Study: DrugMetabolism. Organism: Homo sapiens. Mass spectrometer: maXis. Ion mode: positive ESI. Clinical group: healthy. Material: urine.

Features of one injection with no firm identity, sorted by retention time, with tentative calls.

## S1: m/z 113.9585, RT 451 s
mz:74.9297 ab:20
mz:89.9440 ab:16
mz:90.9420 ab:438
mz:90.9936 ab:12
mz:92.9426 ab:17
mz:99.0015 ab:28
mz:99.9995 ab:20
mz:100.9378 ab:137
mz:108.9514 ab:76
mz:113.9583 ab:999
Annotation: Reads as inorganic or metal-containing ion. A better scan would help confirm this. (p = 0.65)

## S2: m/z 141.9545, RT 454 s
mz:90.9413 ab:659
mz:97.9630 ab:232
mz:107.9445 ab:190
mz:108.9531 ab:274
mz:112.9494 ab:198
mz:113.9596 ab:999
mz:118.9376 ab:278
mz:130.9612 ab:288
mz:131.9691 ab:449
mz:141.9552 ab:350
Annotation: Reads as inorganic or metal-containing ion. (p = 0.80)

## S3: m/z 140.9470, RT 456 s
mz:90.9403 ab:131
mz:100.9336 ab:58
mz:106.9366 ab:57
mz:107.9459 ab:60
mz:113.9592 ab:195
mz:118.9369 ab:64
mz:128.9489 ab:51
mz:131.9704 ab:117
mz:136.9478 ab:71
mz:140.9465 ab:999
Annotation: Reads as inorganic or metal-containing ion. A better scan would help confirm this. (p = 0.78)
